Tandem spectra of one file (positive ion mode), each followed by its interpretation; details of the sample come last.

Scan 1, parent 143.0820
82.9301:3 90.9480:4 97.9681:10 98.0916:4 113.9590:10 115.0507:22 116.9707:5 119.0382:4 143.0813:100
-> Tentative composition C6H11N2O2+. This scan alone may not settle the call. Elutes at 32 s.

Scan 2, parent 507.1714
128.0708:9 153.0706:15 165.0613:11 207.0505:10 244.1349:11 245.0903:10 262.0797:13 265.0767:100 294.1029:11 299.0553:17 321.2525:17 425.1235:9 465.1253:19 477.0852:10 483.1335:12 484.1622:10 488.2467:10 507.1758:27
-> Likely formula C10H14N2O5 ([2M+Na]+, ion C20H28N4NaO10+). Another ion of the same compound would help confirm this. Elutes at 40 s.
Peak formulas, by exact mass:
- 128.0708 C6H10NO2+
- 245.0903 C13H13N2O3+
- 294.1029 C11H17N3NaO5+
- 425.1235 C15H22N4NaO9+ (loss of C5H6O)

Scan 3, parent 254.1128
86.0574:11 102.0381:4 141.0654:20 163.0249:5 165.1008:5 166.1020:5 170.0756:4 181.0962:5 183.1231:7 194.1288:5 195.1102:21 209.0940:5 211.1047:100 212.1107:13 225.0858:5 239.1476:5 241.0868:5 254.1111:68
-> Tentative composition C11H16N3O4+. Elutes at 46 s.

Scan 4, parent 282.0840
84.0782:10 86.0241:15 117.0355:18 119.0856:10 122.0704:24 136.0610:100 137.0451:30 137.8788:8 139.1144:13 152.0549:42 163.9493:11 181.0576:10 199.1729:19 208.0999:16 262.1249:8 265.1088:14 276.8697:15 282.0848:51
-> Small ions: 119.0856 C9H11+, 86.0241 C3H4NO2+. Elutes at 49 s.

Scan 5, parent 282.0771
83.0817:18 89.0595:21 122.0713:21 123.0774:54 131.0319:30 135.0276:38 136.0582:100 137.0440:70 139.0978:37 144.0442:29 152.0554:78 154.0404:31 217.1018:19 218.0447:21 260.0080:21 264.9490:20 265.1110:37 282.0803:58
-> Small ions: 89.0595 C4H9O2+. Elutes at 49 s.

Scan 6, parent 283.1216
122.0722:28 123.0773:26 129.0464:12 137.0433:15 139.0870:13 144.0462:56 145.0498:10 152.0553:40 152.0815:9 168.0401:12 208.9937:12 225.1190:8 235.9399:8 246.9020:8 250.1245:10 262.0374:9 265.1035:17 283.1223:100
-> Unknown. Elutes at 55 s.

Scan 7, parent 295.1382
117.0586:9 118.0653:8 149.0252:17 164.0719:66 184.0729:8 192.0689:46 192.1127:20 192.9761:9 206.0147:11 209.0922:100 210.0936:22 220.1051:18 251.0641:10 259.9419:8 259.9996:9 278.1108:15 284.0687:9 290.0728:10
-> Losses from the precursor: NH3 to 278.1108, C2H5NO2 to 220.1051. Elutes at 95 s.

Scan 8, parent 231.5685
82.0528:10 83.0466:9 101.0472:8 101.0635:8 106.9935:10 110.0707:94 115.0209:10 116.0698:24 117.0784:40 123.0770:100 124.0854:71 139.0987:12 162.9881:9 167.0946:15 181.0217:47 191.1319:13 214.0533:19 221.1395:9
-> Unknown. Elutes at 130 s.

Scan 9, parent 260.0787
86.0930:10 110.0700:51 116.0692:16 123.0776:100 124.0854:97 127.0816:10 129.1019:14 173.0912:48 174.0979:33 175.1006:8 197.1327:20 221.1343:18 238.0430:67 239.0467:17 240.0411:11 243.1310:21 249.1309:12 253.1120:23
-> Small ions: 129.1019 C6H13N2O+, 116.0692 C5H10NO2+, 110.0700 C5H8N3+. Elutes at 142 s.

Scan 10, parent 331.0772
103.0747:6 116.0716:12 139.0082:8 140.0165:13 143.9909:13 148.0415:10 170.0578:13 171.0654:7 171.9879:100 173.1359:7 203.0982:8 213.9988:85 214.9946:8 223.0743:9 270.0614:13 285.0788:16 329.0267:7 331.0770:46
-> Likely formula C13H18N2O4S2 ([M+H]+, ion C13H19N2O4S2+). Likely class: Carboxylic acids and derivatives. This scan alone may not settle the call. Elutes at 156 s.
Peak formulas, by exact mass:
- 103.0747 C5H11O2+
- 140.0165 C6H6NOS+
- 148.0415 C5H10NO2S+
- 171.9879 C6H6NOS2+
- 213.9988 C8H8NO2S2+
- 223.0743 C7H15N2O4S+
- 270.0614 C12H16NO2S2+ (loss of CH3NO2)
- 331.0770 precursor

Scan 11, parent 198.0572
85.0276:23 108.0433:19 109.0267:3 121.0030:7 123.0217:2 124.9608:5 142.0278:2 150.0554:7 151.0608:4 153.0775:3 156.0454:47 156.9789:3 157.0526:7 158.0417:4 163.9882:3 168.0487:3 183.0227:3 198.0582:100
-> Ion formula C9H12NO2S+; adduct and structure open. This scan alone may not settle the call. Elutes at 159 s.

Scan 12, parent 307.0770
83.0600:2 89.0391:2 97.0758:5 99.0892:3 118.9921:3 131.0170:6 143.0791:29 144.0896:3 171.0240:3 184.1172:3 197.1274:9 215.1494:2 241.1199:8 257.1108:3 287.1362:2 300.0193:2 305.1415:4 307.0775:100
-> Small ions: 97.0758 C5H9N2+, 89.0391 C7H5+, 83.0600 C4H7N2+. Elutes at 173 s.

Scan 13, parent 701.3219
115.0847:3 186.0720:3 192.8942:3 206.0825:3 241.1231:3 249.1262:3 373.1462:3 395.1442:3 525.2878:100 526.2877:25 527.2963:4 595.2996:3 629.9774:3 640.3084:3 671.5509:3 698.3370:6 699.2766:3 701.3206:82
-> Losses from the precursor: C6H8O6 to 525.2878. Elutes at 173 s.

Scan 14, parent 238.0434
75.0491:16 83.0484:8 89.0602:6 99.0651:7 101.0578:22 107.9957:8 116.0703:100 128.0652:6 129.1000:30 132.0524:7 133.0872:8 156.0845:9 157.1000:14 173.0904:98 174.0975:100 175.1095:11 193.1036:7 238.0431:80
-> No confident match or formula. Elutes at 178 s.

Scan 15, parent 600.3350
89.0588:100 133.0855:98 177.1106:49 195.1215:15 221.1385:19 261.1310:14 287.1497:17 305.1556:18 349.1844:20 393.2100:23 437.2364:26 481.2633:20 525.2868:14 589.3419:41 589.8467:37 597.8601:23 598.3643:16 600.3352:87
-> Small ions: 133.0855 C6H13O3+, 89.0588 C4H9O2+. Candidate ion formulas, none certain: C30H50NO11+, score 0.10. Elutes at 209 s.

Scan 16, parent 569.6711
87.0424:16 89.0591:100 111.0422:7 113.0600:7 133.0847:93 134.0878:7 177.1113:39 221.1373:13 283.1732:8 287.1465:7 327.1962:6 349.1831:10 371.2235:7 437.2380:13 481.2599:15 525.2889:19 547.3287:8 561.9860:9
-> Small ions: 113.0600 C6H9O2+, 89.0591 C4H9O2+. Elutes at 227 s.

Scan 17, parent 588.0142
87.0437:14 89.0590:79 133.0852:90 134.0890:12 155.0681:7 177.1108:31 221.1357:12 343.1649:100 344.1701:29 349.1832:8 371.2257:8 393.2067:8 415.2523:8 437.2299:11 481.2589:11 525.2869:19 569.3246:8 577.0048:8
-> Small ions: 89.0590 C4H9O2+, 87.0437 C4H7O2+. Elutes at 230 s.

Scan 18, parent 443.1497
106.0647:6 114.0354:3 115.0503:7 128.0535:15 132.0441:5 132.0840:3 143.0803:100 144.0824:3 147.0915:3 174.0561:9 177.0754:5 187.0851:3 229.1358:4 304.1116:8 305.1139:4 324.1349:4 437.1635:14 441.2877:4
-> Small ions: 143.0803 C6H11N2O2+, 106.0647 C7H8N+. Elutes at 236 s.

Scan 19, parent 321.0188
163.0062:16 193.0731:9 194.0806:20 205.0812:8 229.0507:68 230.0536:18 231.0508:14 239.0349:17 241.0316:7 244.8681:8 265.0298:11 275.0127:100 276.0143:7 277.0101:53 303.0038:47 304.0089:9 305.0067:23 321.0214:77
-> Losses from the precursor: CH2O2 to 275.0127. Elutes at 256 s.

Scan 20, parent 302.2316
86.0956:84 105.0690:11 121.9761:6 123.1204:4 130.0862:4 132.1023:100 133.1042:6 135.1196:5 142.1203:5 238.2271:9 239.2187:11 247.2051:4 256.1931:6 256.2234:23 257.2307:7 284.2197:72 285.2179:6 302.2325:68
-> Likely formula C16H31NO4 ([M+H]+, ion C16H32NO4+). Likely class: Carboxylic acids and derivatives. This scan alone may not settle the call. Elutes at 297 s.
Peak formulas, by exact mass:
- 86.0956 C5H12N+
- 105.0690 C8H9+
- 130.0862 C6H12NO2+
- 284.2197 C16H30NO3+ (loss of H2O)
- 302.2325 precursor
Ranked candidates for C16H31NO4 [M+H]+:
- CCC(C)C(NC(=O)CCCCCCCCCO)C(=O)O (in silico) (7%)
- CCCCCCCC(O)CC(=O)NC(C(=O)O)C(C)CC (in silico) (5%)
- none of these (88%)

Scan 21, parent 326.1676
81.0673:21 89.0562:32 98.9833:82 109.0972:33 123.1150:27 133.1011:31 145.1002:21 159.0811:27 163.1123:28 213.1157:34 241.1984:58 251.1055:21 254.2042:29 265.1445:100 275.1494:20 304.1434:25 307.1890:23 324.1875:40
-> Small ions: 145.1002 C11H13+, 133.1011 C10H13+. Elutes at 302 s.

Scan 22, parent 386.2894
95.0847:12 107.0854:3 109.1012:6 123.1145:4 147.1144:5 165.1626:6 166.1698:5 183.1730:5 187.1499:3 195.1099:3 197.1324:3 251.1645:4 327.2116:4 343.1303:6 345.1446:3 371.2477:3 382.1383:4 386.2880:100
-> Tentative composition C21H40NO5+. Elutes at 305 s.

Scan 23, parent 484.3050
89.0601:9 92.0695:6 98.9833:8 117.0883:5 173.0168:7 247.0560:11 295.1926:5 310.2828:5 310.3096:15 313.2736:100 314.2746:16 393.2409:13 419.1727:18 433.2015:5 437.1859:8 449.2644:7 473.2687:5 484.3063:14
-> Losses from the precursor: C3H9NO2 to 393.2409. Small ions: 92.0695 C3H10NO2+, 89.0601 C4H9O2+. Elutes at 350 s.

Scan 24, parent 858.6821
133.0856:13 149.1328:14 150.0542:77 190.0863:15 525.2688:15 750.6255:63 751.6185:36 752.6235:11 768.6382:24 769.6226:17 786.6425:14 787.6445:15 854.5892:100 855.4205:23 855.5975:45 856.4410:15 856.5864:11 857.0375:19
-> Tentative composition C52H92NO8+. Elutes at 369 s.

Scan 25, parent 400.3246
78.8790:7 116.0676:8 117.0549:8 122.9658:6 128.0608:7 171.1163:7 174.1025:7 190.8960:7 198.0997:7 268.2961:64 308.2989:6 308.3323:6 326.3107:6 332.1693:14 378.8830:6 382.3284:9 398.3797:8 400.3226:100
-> Tentative composition C23H46NO2S+. This scan alone may not settle the call. Elutes at 509 s.

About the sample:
Source: Homo sapiens
Mass spectrometer: maXis impact HD
Run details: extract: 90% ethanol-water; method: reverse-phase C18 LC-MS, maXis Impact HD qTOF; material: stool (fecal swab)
Study: American Gut Phase 1 - Metabolomics
